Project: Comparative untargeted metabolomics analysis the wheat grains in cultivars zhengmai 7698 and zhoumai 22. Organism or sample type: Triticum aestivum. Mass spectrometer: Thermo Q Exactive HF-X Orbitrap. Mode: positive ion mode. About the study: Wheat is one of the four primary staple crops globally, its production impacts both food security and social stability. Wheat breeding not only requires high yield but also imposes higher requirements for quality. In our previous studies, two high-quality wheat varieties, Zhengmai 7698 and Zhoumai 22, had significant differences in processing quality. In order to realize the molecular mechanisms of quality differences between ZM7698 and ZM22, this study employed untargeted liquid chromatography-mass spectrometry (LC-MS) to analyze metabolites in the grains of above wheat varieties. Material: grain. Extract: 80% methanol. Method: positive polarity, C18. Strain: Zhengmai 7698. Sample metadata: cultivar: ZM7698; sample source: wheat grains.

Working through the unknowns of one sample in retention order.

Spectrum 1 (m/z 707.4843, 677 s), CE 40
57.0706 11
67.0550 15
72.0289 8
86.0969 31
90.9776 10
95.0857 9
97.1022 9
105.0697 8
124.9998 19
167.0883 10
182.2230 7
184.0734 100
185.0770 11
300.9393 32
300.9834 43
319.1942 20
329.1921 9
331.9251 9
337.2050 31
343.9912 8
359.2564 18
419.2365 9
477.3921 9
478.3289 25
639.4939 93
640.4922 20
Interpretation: Small ions: 105.0697 C8H9+, 95.0857 C7H11+, 86.0969 C5H12N+, 67.0550 C5H7+, 57.0706 C4H9+.

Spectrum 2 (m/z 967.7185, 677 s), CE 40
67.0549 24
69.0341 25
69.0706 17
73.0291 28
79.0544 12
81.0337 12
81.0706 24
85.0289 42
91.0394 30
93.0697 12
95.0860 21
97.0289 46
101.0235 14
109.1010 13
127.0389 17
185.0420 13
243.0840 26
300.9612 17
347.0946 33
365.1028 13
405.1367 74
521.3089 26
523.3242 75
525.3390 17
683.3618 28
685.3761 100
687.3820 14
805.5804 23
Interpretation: Small ions: 109.1010 C8H13+, 101.0235 C4H5O3+, 97.0289 C5H5O2+, 95.0860 C7H11+, 93.0697 C7H9+, 91.0394 C3H7O3+, 85.0289 C4H5O2+, 81.0706 C6H9+, 81.0337 C5H5O+, 79.0544 C6H7+, 73.0291 C3H5O2+, 69.0706 C5H9+, 69.0341 C4H5O+, 67.0549 C5H7+. The spectrum may be mixed.

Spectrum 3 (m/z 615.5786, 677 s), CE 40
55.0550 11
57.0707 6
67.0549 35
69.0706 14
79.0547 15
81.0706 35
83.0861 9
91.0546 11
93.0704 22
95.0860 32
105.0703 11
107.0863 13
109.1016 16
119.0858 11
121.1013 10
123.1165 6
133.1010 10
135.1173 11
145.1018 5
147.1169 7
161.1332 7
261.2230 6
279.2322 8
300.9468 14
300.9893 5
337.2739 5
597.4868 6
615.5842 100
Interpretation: Small ions: 161.1332 C12H17+, 147.1169 C11H15+, 145.1018 C11H13+, 135.1173 C10H15+, 133.1010 C10H13+, 123.1165 C9H15+, 121.1013 C9H13+, 119.0858 C9H11+, 109.1016 C8H13+, 107.0863 C8H11+, 105.0703 C8H9+, 95.0860 C7H11+, 93.0704 C7H9+, 91.0546 C7H7+, 83.0861 C6H11+, 81.0706 C6H9+, 79.0547 C6H7+, 69.0706 C5H9+, 67.0549 C5H7+, 57.0707 C4H9+, 55.0550 C4H7+. Often a marker: 91.0546 (benzyl or tropylium); isomers are possible. The spectrum may be mixed.

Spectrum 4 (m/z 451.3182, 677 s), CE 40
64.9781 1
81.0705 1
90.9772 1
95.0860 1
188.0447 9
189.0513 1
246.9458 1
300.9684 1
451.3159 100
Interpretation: Small ions: 95.0860 C7H11+, 81.0705 C6H9+.

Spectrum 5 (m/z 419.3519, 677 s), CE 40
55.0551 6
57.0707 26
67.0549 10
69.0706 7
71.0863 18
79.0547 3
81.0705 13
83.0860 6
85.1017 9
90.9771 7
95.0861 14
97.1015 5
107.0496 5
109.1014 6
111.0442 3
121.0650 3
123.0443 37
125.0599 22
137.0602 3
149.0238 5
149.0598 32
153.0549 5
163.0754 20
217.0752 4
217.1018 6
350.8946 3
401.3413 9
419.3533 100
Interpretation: [M+H]+ of C27H46O3; a weak lead is 1-(3,5-dihydroxyphenyl)henicosan-2-one, CCCCCCCCCCCCCCCCCCCC(=O)Cc1cc(O)cc(O)c1 or something close to it. (p = 0.50).
Annotated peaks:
419.3533 C27H47O3+ precursor
401.3413 C27H45O2+ (loss of H2O)
163.0754 C10H11O2+
153.0549 C8H9O3+
149.0598 C9H9O2+
137.0602 C8H9O2+
125.0599 C7H9O2+
123.0443 C7H7O2+
121.0650 C8H9O+
111.0442 C6H7O2+
109.1014 C8H13+
107.0496 C7H7O+
97.1015 C7H13+
95.0861 C7H11+
85.1017 C6H13+
83.0860 C6H11+
81.0705 C6H9+
79.0547 C6H7+
71.0863 C5H11+
69.0706 C5H9+
67.0549 C5H7+
57.0707 C4H9+
55.0551 C4H7+
Structure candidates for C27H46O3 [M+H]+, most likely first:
1-(3,5-dihydroxyphenyl)henicosan-2-one, CCCCCCCCCCCCCCCCCCCC(=O)Cc1cc(O)cc(O)c1: 0.35
not listed: 0.65

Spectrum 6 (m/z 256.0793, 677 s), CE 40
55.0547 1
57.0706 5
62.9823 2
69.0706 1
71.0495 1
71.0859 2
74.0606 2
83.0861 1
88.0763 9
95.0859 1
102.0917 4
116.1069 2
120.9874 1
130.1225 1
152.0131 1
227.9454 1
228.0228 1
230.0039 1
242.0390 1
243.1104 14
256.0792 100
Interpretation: Small ions: 102.0917 C5H12NO+, 88.0763 C4H10NO+, 74.0606 C3H8NO+, 71.0859 C5H11+, 71.0495 C4H7O+, 69.0706 C5H9+, 57.0706 C4H9+, 55.0547 C4H7+.

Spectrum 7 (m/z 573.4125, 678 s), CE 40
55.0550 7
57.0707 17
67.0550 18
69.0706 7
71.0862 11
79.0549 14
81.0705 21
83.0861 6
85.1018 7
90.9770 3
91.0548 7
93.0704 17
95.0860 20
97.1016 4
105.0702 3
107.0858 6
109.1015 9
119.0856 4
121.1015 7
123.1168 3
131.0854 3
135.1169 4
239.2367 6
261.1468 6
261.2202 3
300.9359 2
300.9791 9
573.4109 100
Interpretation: Small ions: 135.1169 C10H15+, 131.0854 C10H11+, 123.1168 C9H15+, 121.1015 C9H13+, 119.0856 C9H11+, 109.1015 C8H13+, 107.0858 C8H11+, 105.0702 C8H9+, 97.1016 C7H13+, 95.0860 C7H11+, 93.0704 C7H9+, 91.0548 C7H7+, 85.1018 C6H13+, 83.0861 C6H11+, 81.0705 C6H9+, 79.0549 C6H7+, 71.0862 C5H11+, 69.0706 C5H9+, 67.0550 C5H7+, 57.0707 C4H9+, 55.0550 C4H7+. Often a marker: 91.0548 (benzyl or tropylium); isomers are possible. Formula candidates: C33H58NaO6+ 0.16. The spectrum may be mixed.

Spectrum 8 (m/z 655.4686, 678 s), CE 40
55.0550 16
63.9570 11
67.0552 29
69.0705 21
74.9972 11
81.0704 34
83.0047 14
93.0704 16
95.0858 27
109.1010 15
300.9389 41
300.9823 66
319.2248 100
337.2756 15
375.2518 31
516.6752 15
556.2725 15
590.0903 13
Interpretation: Tentative composition C39H68KO5+. This ion alone may not settle the call. The spectrum may be mixed.

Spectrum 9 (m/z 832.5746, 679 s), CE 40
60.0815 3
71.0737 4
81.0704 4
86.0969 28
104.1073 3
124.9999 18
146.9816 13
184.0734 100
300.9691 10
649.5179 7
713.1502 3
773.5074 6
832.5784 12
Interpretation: Tentative composition C44H83NO11P+. Likely class: Glycerophospholipids. This scan alone may not settle the call. (p = 0.71).
Annotated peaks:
832.5784 C44H83NO11P+ precursor
649.5179 C36H74O7P+
184.0734 C5H15NO4P+
124.9999 C2H6O4P+
86.0969 C5H12N+

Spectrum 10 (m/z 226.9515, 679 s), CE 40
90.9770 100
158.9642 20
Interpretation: Likely salt cluster ion: C3HO4F3Na3+. (p = 0.97)

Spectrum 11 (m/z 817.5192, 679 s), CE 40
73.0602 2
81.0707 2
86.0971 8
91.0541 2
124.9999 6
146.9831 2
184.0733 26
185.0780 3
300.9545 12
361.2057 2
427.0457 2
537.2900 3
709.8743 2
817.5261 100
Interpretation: Small ions: 91.0541 C7H7+, 86.0971 C5H12N+, 81.0707 C6H9+.

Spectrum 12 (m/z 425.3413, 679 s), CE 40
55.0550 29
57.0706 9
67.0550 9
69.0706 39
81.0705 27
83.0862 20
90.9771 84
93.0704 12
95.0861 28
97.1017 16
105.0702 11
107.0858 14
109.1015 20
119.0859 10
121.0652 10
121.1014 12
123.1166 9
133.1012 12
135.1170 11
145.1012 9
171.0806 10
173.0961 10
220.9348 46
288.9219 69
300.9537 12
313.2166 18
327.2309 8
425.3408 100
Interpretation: Tentative composition C29H45O2+. (p = 0.56).
Annotated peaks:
425.3408 C29H45O2+ precursor
313.2166 C21H29O2+
173.0961 C12H13O+
171.0806 C12H11O+
145.1012 C11H13+
135.1170 C10H15+
133.1012 C10H13+
123.1166 C9H15+
121.1014 C9H13+
121.0652 C8H9O+
119.0859 C9H11+
109.1015 C8H13+
107.0858 C8H11+
105.0702 C8H9+
97.1017 C7H13+
95.0861 C7H11+
93.0704 C7H9+
83.0862 C6H11+
81.0705 C6H9+
69.0706 C5H9+
67.0550 C5H7+
57.0706 C4H9+
55.0550 C4H7+

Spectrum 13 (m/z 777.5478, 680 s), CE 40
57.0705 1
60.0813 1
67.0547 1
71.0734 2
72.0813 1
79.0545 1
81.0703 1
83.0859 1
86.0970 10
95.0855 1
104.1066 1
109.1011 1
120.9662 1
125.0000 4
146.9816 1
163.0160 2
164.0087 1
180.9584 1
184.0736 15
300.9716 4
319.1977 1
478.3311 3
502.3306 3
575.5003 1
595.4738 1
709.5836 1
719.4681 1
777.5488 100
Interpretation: Small ions: 109.1011 C8H13+, 95.0855 C7H11+, 86.0970 C5H12N+, 81.0703 C6H9+, 79.0545 C6H7+, 67.0547 C5H7+, 60.0813 C3H10N+, 57.0705 C4H9+.

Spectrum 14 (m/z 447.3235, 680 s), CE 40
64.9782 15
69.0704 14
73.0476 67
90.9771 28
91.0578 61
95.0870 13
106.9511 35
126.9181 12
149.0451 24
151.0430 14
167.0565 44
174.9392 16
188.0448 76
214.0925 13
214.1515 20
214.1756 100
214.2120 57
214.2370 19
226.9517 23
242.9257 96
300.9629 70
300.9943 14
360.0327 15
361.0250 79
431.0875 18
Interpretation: Small ions: 149.0451 C5H9O5+, 69.0704 C5H9+.

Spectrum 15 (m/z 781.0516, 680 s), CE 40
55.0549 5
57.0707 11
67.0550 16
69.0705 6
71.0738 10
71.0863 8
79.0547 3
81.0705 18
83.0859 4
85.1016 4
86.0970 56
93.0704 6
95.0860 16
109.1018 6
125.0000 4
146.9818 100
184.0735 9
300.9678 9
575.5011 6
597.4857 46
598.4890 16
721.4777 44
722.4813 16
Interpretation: Small ions: 109.1018 C8H13+, 95.0860 C7H11+, 93.0704 C7H9+, 86.0970 C5H12N+, 81.0705 C6H9+, 71.0863 C5H11+, 69.0705 C5H9+, 67.0550 C5H7+, 57.0707 C4H9+. The spectrum may be mixed.

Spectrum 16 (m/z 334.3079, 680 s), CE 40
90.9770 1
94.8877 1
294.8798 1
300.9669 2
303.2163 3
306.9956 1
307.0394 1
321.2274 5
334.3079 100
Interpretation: Ion formula C20H41NNaO+; adduct and structure open. This ion alone may not settle the call.

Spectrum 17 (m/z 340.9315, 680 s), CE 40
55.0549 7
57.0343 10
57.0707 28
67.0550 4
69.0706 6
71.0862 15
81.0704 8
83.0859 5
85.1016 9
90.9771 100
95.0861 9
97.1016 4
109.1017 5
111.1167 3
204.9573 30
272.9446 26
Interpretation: Small ions: 95.0861 C7H11+, 85.1016 C6H13+, 83.0859 C6H11+, 81.0704 C6H9+, 71.0862 C5H11+, 69.0706 C5H9+, 57.0707 C4H9+, 57.0343 C3H5O+, 55.0549 C4H7+. The spectrum may be mixed.

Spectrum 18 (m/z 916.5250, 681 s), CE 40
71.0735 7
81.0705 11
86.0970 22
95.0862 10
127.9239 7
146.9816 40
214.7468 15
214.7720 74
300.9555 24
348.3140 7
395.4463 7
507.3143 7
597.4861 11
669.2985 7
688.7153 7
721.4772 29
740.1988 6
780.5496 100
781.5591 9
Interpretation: Tentative composition C46H78NO17+. This scan alone may not settle the call.

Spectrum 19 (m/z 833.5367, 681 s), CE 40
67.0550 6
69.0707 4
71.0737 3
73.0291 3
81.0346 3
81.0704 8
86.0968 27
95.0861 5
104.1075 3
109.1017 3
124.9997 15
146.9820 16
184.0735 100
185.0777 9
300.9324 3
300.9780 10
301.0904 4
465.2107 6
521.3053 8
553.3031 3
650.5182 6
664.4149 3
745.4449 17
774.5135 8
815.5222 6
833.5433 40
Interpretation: Small ions: 95.0861 C7H11+, 86.0968 C5H12N+, 81.0704 C6H9+, 67.0550 C5H7+.
